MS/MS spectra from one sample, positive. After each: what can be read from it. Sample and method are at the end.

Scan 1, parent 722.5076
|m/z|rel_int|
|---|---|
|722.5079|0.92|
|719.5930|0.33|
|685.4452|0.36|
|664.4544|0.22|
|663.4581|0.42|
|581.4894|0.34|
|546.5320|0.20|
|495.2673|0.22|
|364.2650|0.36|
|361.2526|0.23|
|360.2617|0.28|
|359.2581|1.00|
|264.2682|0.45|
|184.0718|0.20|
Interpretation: Tentative composition C41H73NO7P+. A better scan would help confirm this. Retention 12.8 min.

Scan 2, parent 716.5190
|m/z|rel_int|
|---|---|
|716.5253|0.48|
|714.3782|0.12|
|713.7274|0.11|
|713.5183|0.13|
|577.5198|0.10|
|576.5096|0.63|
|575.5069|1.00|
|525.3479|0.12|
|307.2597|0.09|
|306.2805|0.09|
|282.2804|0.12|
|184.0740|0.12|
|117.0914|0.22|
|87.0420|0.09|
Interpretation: Ion formula C39H75NO8P+; adduct and structure open. Retention 13.5 min.

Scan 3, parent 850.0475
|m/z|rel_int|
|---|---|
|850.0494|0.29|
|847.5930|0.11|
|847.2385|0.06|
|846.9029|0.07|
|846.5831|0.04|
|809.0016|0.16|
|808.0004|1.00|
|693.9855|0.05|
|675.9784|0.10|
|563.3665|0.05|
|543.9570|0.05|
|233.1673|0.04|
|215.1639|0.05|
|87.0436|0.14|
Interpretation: Mass differences fit C3H6 to 808.0004. Fragments with one fitting formula: 87.0436 C4H7O2+. Retention 13.6 min.

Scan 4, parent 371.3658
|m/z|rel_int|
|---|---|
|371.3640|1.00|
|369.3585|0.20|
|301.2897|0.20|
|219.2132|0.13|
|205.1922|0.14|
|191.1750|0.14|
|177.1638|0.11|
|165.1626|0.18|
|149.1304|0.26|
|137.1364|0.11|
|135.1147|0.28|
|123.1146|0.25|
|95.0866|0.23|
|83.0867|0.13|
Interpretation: Ion formula C27H47+; adduct and structure open. A better scan would help confirm this. Retention 13.7 min.

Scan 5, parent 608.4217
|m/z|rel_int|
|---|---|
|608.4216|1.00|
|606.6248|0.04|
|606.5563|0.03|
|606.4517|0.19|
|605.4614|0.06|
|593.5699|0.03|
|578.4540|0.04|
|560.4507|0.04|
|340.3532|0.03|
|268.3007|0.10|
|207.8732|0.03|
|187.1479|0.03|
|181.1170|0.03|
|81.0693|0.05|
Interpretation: Tentative composition C36H60NNaO3P+. This ion alone may not settle the call. Retention 13.8 min.

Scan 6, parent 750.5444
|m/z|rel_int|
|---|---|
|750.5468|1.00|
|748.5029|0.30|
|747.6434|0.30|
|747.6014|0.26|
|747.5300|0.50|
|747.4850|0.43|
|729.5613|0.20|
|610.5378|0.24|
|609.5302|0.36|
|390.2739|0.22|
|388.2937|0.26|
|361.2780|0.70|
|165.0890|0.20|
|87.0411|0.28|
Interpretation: No annotation. Retention 14.1 min.

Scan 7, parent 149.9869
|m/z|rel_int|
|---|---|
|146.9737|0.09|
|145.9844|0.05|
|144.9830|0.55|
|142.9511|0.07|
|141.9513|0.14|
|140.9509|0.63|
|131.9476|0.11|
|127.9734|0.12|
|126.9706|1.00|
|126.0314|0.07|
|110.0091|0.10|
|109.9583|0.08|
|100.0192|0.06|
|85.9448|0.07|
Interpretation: Reads as inorganic or metal-containing ion. Estimated probability 0.80. Retention 14.8 min.

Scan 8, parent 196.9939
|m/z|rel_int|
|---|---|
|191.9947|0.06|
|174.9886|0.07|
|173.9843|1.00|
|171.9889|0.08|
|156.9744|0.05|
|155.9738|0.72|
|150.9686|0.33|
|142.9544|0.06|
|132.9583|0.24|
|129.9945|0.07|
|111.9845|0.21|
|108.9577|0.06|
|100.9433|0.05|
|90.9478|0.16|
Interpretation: Reads as inorganic or metal-containing ion. Estimated probability 0.80. Retention 15.0 min.

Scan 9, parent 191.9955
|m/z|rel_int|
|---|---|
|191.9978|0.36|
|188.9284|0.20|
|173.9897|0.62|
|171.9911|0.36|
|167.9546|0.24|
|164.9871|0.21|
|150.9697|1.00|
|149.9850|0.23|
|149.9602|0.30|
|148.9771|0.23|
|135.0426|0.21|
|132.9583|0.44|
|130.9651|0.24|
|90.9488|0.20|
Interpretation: Reads as inorganic or metal-containing ion. Estimated probability 0.65. Retention 15.0 min.

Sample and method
Organism: Mus musculus
Mass spectrometer: maXis
Preparation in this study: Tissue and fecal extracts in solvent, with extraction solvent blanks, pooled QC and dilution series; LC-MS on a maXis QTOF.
Dataset: CalTech murine model autism study
MassIVE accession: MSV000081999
